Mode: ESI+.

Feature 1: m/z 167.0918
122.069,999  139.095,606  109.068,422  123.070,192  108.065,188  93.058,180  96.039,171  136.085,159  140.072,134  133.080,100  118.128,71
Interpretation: Neutral losses: CH3NO to 122.069. No confident formula. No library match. Observed at 118 s.

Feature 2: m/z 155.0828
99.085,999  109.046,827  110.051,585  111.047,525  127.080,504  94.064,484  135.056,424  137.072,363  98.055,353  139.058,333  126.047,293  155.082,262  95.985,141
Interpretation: Tentative composition C7H11N2O2+. This scan alone may not settle the call. Some main peaks are unassigned, so the spectrum may be mixed. Observed at 132 s.

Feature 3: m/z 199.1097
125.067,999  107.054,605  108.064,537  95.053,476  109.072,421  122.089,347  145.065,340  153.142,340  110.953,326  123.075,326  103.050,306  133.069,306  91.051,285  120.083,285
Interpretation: By mass alone: 108.064 C3H10NO3+. No confident formula. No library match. Observed at 134 s.

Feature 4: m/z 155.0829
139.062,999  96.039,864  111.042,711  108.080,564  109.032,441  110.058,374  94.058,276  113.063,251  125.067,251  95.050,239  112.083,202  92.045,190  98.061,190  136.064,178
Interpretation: Tentative composition C7H11N2O2+. This scan alone may not settle the call. Observed at 168 s.

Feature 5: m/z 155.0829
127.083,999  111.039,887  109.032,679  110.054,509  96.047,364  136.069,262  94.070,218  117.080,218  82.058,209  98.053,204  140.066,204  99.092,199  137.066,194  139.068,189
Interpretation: Tentative composition C7H11N2O2+. This scan alone may not settle the call. Some main peaks are unassigned, so the spectrum may be mixed. Observed at 171 s.

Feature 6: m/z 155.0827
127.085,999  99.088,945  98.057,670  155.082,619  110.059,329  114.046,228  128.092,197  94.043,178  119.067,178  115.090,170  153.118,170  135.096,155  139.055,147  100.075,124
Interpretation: Tentative composition C7H11N2O2+. This scan alone may not settle the call. Some main peaks are unassigned, so the spectrum may be mixed. Observed at 184 s.

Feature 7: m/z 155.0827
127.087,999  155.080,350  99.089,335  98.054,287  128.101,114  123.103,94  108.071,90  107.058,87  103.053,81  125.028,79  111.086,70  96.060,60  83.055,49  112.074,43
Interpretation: [M+H]+ of C7H10N2O2; a weak lead is Cyclo-prolylglycine, O=C1NCC(=O)N2CCCC12 or something close to it. This scan alone may not settle the call. Observed at 187 s.
Annotated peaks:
155.080 C7H11N2O2+ (precursor)
127.087 C6H11N2O+ (CO lost)
112.074 C6H10NO+ (HNCO lost)
Candidates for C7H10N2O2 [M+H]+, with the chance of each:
Cyclo-prolylglycine, O=C1NCC(=O)N2CCCC12 0.62
1-prop-2-enylpiperazine-2,5-dione, C=CCN1CC(=O)NCC1=O 0.15
4-prop-2-enylpiperazine-2,6-dione, C=CCN1CC(=O)NC(=O)C1 0.04
none of these 0.19

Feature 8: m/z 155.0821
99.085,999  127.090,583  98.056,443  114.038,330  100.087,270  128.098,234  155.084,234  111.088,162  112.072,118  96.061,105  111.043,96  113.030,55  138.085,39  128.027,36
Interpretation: Tentative composition C7H11N2O2+. This scan alone may not settle the call. Some main peaks are unassigned, so the spectrum may be mixed. Observed at 190 s.

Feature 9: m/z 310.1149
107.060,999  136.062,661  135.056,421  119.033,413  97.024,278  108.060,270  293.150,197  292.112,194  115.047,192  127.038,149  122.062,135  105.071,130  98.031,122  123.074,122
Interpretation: No confident formula. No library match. Observed at 209 s.

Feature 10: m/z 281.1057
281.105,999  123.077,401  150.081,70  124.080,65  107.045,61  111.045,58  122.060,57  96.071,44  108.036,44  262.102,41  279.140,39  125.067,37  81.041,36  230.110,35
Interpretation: Tentatively Cc1ncc(Cn2c(C)c(CCO)sc2=O)c(N)n1 (C12H16N4O2S, [M+H]+). This scan alone may not settle the call. Observed at 224 s.
Annotated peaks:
281.105 C12H17N4O2S+ (precursor)
122.060 C7H8NO+
111.045 C6H7O2+
Candidates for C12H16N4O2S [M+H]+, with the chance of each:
Cc1ncc(Cn2c(C)c(CCO)sc2=O)c(N)n1 0.58
none of these 0.42

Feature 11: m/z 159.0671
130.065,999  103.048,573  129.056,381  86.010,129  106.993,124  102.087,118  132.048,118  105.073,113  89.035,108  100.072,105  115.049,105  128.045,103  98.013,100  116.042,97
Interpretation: Neutral losses: CH2O to 129.056. No confident formula. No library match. Observed at 241 s.

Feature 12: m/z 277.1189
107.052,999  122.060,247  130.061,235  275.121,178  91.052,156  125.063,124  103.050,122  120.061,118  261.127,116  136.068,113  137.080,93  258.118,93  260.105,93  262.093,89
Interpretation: The ion is C14H17N2O4+. This scan alone may not settle the call. Some main peaks are unassigned, so the spectrum may be mixed. Observed at 247 s.

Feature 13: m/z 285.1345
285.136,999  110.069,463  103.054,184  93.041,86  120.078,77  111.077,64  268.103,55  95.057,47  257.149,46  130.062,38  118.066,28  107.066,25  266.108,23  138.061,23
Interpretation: Tentative composition C15H17N4O2+. Observed at 254 s.
Annotated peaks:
285.136 C15H17N4O2+ (precursor)
130.062 C4H8N3O2+
120.078 C3H10N3O2+
118.066 C8H8N+
110.069 C5H8N3+
103.054 C8H7+
Candidates, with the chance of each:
Phe-his, NC(Cc1ccccc1)C(=O)NC(Cc1cnc[nH]1)C(=O)O as [M+H-H2O]+ 0.30
CYCLO(-HIS-PHE), O=C1NC(Cc2cnc[nH]2)C(=O)NC1Cc1ccccc1 as [M+H]+ 0.30
none of these 0.40

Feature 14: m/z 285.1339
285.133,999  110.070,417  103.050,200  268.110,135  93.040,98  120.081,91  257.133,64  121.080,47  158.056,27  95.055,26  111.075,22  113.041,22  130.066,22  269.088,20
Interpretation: Tentative composition C15H17N4O2+. Observed at 256 s.
Annotated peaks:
285.133 C15H17N4O2+ (precursor)
130.066 C9H8N+
120.081 C8H10N+
110.070 C5H8N3+
103.050 C3H7N2O2+
Candidates, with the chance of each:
Phe-his, NC(Cc1ccccc1)C(=O)NC(Cc1cnc[nH]1)C(=O)O as [M+H-H2O]+ 0.30
CYCLO(-HIS-PHE), O=C1NC(Cc2cnc[nH]2)C(=O)NC1Cc1ccccc1 as [M+H]+ 0.30
none of these 0.40

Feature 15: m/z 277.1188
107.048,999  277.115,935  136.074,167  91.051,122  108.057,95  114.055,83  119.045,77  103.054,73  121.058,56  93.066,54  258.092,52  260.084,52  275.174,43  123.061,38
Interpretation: [M+H]+ of C14H16N2O4; a weak lead is cyclo(3-Hydroxy-Pro-Tyr), O=C1NC(Cc2ccc(O)cc2)C(=O)N2CC(O)CC12 or something close to it. Likely class: Carboxylic acids and derivatives. Observed at 257 s.
Annotated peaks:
277.115 C14H17N2O4+ (precursor)
136.074 C8H10NO+
119.045 C3H7N2O3+
114.055 C5H8NO2+
107.048 C7H7O+
103.054 C8H7+
93.066 C2H9N2O2+
91.051 C2H7N2O2+
Candidates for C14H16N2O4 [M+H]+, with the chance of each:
cyclo(3-Hydroxy-Pro-Tyr), O=C1NC(Cc2ccc(O)cc2)C(=O)N2CC(O)CC12 0.43
none of these 0.57

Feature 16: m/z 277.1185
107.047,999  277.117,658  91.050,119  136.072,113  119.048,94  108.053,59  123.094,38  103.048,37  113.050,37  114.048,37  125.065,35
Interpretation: [M+H]+ of C14H16N2O4; a weak lead is cyclo(3-Hydroxy-Pro-Tyr), O=C1NC(Cc2ccc(O)cc2)C(=O)N2CC(O)CC12 or something close to it. Observed at 258 s.
Annotated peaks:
277.117 C14H17N2O4+ (precursor)
119.048 C8H7O+
107.047 C7H7O+
91.050 C2H7N2O2+
Candidates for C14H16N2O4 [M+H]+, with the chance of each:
cyclo(3-Hydroxy-Pro-Tyr), O=C1NC(Cc2ccc(O)cc2)C(=O)N2CC(O)CC12 0.43
none of these 0.57

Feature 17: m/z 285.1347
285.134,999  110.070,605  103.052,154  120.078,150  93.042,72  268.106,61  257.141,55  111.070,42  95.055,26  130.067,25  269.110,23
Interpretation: Tentative composition C15H17N4O2+. Observed at 261 s.
Annotated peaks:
285.134 C15H17N4O2+ (precursor)
268.106 C15H14N3O2+ (NH3 lost)
257.141 C14H17N4O+ (CO lost)
120.078 C3H10N3O2+
110.070 C5H8N3+
103.052 C8H7+
Candidates, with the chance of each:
Phe-his, NC(Cc1ccccc1)C(=O)NC(Cc1cnc[nH]1)C(=O)O as [M+H-H2O]+ 0.30
CYCLO(-HIS-PHE), O=C1NC(Cc2cnc[nH]2)C(=O)NC1Cc1ccccc1 as [M+H]+ 0.30
none of these 0.40

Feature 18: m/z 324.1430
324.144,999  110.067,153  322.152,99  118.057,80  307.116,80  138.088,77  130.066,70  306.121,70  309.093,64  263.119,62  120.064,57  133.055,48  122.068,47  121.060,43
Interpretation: Neutral losses: NH3 to 307.116. By mass alone: 120.064 C4H10NO3+. No confident formula. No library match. Observed at 262 s.

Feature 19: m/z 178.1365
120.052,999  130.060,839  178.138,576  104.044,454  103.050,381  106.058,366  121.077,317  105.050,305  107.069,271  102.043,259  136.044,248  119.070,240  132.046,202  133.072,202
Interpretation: No confident formula. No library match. Observed at 262 s.

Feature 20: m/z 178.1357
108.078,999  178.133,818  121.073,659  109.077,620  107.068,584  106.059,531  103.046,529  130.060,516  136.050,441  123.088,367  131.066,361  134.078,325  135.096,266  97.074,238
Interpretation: By mass alone: 109.077 C6H9N2+. No confident formula. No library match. Observed at 280 s.

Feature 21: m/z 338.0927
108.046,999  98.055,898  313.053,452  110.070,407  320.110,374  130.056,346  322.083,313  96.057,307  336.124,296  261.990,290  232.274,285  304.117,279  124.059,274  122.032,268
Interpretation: No confident formula. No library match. Observed at 281 s.

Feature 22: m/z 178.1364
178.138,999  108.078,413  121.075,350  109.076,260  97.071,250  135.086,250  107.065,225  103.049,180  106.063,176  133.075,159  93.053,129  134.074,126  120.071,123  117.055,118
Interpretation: No confident formula. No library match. Observed at 282 s.

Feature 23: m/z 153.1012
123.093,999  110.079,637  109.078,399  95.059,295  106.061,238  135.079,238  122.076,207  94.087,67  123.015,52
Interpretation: The ion is C8H13N2O+. This scan alone may not settle the call. Some main peaks are unassigned, so the spectrum may be mixed. Observed at 306 s.

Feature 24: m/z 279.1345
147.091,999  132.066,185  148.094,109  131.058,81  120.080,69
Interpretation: [M+H]+ of C14H18N2O4, probably alpha-ribazole, Cc1cc2ncn(C3OC(CO)C(O)C3O)c2cc1C. Likely class: Nucleoside and nucleotide analogues. Observed at 330 s.
Annotated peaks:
147.091 C9H11N2+ (*n1cnc2cc(C)c(C)cc21)
132.066 C5H10NO3+
131.058 C8H7N2+
120.080 C8H10N+
Candidates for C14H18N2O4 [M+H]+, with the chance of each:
alpha-ribazole, Cc1cc2ncn(C3OC(CO)C(O)C3O)c2cc1C 0.81
none of these 0.19

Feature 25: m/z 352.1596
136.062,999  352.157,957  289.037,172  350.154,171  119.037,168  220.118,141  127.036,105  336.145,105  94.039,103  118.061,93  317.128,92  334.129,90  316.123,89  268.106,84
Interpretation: Ion C15H22N5O5+, likely [M+H]+ of C15H21N5O5; structure open. This scan alone may not settle the call. Observed at 333 s.
Annotated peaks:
220.118 C10H14N5O+
118.061 C3H8N3O2+
94.039 C4H4N3+

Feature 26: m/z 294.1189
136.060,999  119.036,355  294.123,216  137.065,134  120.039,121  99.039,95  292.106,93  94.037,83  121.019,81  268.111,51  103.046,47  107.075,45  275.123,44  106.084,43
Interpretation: Ion C12H16N5O4+, likely [M+H]+ of C12H15N5O4; structure open. This scan alone may not settle the call. Observed at 336 s.

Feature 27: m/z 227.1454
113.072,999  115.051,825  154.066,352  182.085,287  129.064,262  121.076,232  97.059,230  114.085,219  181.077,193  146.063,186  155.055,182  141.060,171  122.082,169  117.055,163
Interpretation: Neutral losses: C2H7N to 182.085. No confident formula. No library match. Observed at 360 s.

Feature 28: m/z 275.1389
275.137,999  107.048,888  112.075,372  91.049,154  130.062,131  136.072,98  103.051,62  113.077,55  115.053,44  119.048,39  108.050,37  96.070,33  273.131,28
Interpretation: Ion C15H19N2O3+, likely [M+H]+ of C15H18N2O3; structure open. Observed at 377 s.
Annotated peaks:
119.048 C8H7O+
115.053 C9H7+
112.075 C6H10NO+
107.048 C7H7O+
103.051 C3H7N2O2+
91.049 C2H7N2O2+

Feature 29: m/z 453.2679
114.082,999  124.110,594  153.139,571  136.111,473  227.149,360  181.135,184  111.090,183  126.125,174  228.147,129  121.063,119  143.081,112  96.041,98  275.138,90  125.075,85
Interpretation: By mass alone: 153.139 C9H17N2+, 126.125 C8H16N+. No confident formula. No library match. Observed at 381 s.

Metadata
Sample origin: Streptomyces fradiae
Instrument: micrOTOF-Q II
Preparation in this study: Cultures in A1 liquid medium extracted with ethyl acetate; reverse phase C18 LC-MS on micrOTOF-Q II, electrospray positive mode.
Sample metadata: extract: ethyl acetate; method: C18 reverse phase, ESI positive, micrOTOF-Q II; insecticidal activity class: A; medium: A1 liquid medium; material: bacterial culture extract
Dataset: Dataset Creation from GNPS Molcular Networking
Keywords: Marine, Bacteria
